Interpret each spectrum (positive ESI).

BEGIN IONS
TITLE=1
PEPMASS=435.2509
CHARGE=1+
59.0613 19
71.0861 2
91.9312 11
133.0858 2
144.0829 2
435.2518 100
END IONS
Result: Best ion formula, uncertain: C23H40KO5+. Another ion of the same compound would help confirm this. RT 215 s.

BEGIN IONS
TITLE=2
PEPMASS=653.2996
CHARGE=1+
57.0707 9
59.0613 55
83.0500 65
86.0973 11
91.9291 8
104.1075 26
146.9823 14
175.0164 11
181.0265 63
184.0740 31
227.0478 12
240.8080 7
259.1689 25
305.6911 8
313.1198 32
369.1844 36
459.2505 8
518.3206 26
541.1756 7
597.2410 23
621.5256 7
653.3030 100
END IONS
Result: Precursor loses C4H8 to 597.2410. Small ions: 104.1075 C5H14NO+, 86.0973 C5H12N+, 59.0613 C2H7N2+, 57.0707 C4H9+. RT 215 s.

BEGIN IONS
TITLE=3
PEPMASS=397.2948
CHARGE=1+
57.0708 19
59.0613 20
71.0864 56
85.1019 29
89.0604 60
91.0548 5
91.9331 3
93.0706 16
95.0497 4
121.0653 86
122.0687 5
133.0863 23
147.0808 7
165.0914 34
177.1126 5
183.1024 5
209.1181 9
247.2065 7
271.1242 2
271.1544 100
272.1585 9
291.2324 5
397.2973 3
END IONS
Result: [M+H]+ of C23H40O5; a weak lead is nonoxynol 4, CCCCCCCCCc1ccc(OCCOCCOCCOCCO)cc1 or something close to it. (p = 0.51). RT 215 s.
Peaks:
397.2973 = C23H41O5+ precursor
291.2324 = C19H31O2+
271.1544 = C14H23O5+
247.2065 = C17H27O+
209.1181 = C12H17O3+
183.1024 = C10H15O3+
165.0914 = C10H13O2+
147.0808 = C10H11O+
121.0653 = C8H9O+
95.0497 = C6H7O+
93.0706 = C7H9+
91.0548 = C7H7+
85.1019 = C6H13+
71.0864 = C5H11+
57.0708 = C4H9+
Possible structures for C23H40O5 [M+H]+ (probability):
CCCCCCC(C)(C)c1ccc(OCCOCCOCCOCCO)cc1: 8%
nonoxynol 4, CCCCCCCCCc1ccc(OCCOCCOCCOCCO)cc1: 7%
other: 85%

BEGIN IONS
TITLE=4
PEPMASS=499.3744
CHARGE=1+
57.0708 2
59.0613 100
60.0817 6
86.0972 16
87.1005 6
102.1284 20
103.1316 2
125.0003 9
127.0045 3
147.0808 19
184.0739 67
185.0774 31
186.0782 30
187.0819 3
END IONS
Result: Small ions: 102.1284 C6H16N+, 86.0972 C5H12N+, 60.0817 C3H10N+, 59.0613 C2H7N2+. RT 215 s.

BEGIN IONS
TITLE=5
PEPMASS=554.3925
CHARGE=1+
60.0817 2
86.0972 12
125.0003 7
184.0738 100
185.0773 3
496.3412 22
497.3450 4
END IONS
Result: Likely formula C26H53N2O7P ([M+NH4]+, ion C26H57N3O7P+). (p = 0.71). RT 216 s.
Peaks:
496.3412 = C24H51NO7P+ loss of C2H6N2
125.0003 = C2H6O4P+
86.0972 = C5H12N+

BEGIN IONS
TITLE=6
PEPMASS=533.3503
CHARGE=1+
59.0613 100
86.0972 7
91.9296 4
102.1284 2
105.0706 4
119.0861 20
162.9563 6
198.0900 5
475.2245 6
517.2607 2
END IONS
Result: Best ion formula, uncertain: C30H50N2O4P+. Another ion of the same compound would help confirm this. (p = 0.75). RT 216 s.
Peaks:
198.0900 = C6H17NO4P+
119.0861 = C9H11+
105.0706 = C8H9+
86.0972 = C5H12N+
59.0613 = C2H7N2+

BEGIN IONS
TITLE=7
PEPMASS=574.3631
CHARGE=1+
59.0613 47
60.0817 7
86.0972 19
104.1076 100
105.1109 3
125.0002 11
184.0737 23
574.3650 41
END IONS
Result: Small ions: 104.1076 C5H14NO+, 86.0972 C5H12N+, 60.0817 C3H10N+, 59.0613 C2H7N2+. RT 217 s.

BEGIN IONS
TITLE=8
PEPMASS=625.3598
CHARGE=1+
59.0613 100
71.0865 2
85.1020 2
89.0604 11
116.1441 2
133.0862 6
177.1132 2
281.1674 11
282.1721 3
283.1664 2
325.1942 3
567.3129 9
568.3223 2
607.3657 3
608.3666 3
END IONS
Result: Small ions: 89.0604 C4H9O2+, 59.0613 C2H7N2+. RT 217 s.

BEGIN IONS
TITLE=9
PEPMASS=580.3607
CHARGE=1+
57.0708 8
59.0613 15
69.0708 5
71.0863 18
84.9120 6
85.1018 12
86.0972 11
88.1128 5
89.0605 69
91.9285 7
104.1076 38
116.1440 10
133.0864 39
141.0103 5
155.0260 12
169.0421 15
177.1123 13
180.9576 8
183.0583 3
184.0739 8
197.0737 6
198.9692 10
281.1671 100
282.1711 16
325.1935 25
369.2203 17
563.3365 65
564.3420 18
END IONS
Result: Best ion formula, uncertain: C29H55ClNO8+. (p = 0.64). RT 218 s.
Peaks:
563.3365 = C29H52ClO8+ loss of NH3
281.1671 = C17H26ClO+
197.0737 = C11H14ClO+
184.0739 = C6H15ClNO3+
169.0421 = C9H10ClO+
155.0260 = C8H8ClO+
141.0103 = C7H6ClO+
85.1018 = C6H13+
71.0863 = C5H11+
69.0708 = C5H9+
57.0708 = C4H9+

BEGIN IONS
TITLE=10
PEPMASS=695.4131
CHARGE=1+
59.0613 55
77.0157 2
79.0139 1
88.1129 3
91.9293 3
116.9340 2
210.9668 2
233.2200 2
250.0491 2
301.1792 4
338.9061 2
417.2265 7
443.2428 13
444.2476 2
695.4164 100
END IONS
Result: Small ions: 88.1129 C5H14N+, 59.0613 C2H7N2+. RT 219 s.

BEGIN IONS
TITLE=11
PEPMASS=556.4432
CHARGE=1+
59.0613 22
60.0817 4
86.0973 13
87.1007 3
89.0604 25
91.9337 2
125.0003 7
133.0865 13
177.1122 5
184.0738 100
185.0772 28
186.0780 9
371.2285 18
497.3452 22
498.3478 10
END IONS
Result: Small ions: 89.0604 C4H9O2+, 86.0973 C5H12N+, 59.0613 C2H7N2+. RT 219 s.

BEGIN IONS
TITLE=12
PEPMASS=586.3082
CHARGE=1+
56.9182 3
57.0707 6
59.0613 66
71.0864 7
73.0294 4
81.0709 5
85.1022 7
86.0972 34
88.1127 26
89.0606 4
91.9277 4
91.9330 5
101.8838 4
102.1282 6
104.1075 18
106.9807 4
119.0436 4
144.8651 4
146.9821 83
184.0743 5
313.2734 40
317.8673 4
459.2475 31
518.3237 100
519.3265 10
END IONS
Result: Small ions: 104.1075 C5H14NO+, 102.1282 C6H16N+, 88.1127 C5H14N+, 86.0972 C5H12N+, 85.1022 C6H13+, 81.0709 C6H9+, 71.0864 C5H11+, 59.0613 C2H7N2+, 57.0707 C4H9+. RT 219 s.

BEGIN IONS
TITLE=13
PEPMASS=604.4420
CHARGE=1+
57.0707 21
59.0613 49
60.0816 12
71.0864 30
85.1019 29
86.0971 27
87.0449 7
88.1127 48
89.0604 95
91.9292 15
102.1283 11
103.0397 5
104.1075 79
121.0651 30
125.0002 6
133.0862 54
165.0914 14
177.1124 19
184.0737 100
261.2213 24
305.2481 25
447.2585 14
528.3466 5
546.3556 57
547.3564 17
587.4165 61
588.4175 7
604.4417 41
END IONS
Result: Precursor loses NH3 to 587.4165. Small ions: 104.1075 C5H14NO+, 103.0397 C4H7O3+, 102.1283 C6H16N+, 89.0604 C4H9O2+, 88.1127 C5H14N+, 87.0449 C4H7O2+, 86.0971 C5H12N+, 85.1019 C6H13+, 71.0864 C5H11+, 60.0816 C3H10N+, 59.0613 C2H7N2+, 57.0707 C4H9+. RT 220 s.

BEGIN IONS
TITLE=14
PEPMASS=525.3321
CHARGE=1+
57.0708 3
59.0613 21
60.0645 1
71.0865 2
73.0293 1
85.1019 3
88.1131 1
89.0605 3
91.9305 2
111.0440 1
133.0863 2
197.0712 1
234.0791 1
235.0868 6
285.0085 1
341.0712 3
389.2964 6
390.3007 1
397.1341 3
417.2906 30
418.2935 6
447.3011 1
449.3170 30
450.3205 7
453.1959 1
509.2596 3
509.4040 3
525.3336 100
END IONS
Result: Small ions: 89.0605 C4H9O2+, 85.1019 C6H13+, 71.0865 C5H11+, 59.0613 C2H7N2+, 57.0708 C4H9+. RT 220 s.

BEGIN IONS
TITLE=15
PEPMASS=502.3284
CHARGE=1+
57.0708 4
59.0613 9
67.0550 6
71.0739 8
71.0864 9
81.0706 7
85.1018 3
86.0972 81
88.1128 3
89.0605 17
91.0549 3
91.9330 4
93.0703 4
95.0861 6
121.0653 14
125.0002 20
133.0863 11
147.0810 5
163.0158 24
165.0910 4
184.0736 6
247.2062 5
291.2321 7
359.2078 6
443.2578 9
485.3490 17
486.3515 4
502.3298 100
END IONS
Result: Best ion formula, uncertain: C26H49NO6P+. (p = 0.72). RT 220 s.
Peaks:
502.3298 = C26H49NO6P+ precursor
443.2578 = C23H40O6P+ loss of C3H9N
291.2321 = C19H31O2+
247.2062 = C17H27O+
184.0736 = C5H15NO4P+
165.0910 = C10H13O2+
163.0158 = C5H8O4P+
147.0810 = C10H11O+
125.0002 = C2H6O4P+
121.0653 = C8H9O+
95.0861 = C7H11+
93.0703 = C7H9+
91.0549 = C7H7+
88.1128 = C5H14N+
86.0972 = C5H12N+
85.1018 = C6H13+
81.0706 = C6H9+
71.0864 = C5H11+
67.0550 = C5H7+
57.0708 = C4H9+

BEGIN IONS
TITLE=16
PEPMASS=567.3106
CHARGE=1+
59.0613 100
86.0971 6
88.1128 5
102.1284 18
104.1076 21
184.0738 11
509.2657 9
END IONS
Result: Small ions: 104.1076 C5H14NO+, 102.1284 C6H16N+, 86.0971 C5H12N+, 59.0613 C2H7N2+. RT 220 s.

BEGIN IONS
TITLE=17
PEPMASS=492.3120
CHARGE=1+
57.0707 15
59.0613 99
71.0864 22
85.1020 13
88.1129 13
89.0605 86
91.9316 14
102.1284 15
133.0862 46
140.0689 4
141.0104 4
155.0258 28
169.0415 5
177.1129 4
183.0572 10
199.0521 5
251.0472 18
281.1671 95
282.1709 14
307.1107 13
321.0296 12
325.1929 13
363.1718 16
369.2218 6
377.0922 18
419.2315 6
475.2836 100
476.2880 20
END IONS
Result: Best ion formula, uncertain: C25H47ClNO6+. (p = 0.69). RT 220 s.
Peaks:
475.2836 = C25H44ClO6+ loss of NH3
251.0472 = C13H12ClO3+
199.0521 = C10H12ClO2+
183.0572 = C10H12ClO+
169.0415 = C9H10ClO+
155.0258 = C8H8ClO+
85.1020 = C6H13+
71.0864 = C5H11+
57.0707 = C4H9+
Possible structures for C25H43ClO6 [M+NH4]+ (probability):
CCCCCCCCCc1ccc(OCCOCCOCCOCCOCCO)c(Cl)c1 (in silico): 7%
CCCCCCC(C)(C)c1ccc(OCCOCCOCCOCCOCCO)c(Cl)c1 (in silico): 5%
other: 88%

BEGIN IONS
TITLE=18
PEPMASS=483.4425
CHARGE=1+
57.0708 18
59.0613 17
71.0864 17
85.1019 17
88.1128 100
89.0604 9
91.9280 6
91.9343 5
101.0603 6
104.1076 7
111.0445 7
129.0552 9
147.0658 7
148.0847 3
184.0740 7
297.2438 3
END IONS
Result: Ion formula C30H59O4+; adduct and structure open. This scan alone may not settle the call. Some main peaks are unassigned, so the spectrum may be mixed. RT 222 s.

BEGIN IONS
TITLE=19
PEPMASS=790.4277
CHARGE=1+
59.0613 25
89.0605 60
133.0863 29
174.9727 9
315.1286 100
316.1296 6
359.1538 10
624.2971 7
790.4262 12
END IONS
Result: Small ions: 89.0605 C4H9O2+, 59.0613 C2H7N2+. RT 222 s.

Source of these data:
Source: Homo sapiens
Instrument: Q-Exactive
Preparation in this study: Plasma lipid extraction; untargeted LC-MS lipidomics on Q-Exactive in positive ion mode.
Method: positive mode LC-MS, Q-Exactive
Material: plasma
Clinical group: normal control
Data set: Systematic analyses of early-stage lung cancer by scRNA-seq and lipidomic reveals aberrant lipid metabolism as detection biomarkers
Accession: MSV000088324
